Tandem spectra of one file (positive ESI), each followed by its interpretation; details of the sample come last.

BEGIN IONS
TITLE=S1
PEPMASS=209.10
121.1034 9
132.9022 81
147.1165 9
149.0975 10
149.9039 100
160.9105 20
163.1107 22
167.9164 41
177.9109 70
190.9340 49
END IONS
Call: Likely inorganic or metal-containing ion. Elutes at 9.0 min.

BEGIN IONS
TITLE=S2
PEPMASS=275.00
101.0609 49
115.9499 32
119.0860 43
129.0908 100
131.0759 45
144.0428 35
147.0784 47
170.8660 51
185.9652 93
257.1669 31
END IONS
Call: Likely inorganic or metal-containing ion. This scan alone may not settle the call. Elutes at 9.0 min.

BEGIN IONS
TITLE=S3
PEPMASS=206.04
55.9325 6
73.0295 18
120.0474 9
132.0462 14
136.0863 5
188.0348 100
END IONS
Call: Likely inorganic or metal-containing ion. This scan alone may not settle the call. Elutes at 9.0 min.

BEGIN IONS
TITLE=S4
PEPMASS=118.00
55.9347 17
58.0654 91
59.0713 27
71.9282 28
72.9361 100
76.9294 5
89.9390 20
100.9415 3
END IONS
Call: Likely inorganic or metal-containing ion. Elutes at 9.0 min.

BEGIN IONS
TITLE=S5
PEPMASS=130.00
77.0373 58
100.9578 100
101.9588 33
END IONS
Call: Likely inorganic or metal-containing ion. This scan alone may not settle the call. Elutes at 9.0 min.

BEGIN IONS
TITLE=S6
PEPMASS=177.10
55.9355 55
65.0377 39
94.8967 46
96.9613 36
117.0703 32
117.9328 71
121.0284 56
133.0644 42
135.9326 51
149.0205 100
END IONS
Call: Likely inorganic or metal-containing ion. This scan alone may not settle the call. Elutes at 9.0 min.

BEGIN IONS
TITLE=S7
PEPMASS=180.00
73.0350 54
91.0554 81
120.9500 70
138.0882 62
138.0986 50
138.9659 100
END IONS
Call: Likely inorganic or metal-containing ion. This scan alone may not settle the call. Elutes at 9.1 min.

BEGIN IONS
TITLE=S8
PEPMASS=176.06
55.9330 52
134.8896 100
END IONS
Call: Likely inorganic or metal-containing ion. This scan alone may not settle the call. Elutes at 9.1 min.

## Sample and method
Sample origin: Mus musculus
Mass spectrometer: ABI Sciex 5600 TripleTOF
Genotype: wild type
Treatment: none (chow diet)
Material: serum
Run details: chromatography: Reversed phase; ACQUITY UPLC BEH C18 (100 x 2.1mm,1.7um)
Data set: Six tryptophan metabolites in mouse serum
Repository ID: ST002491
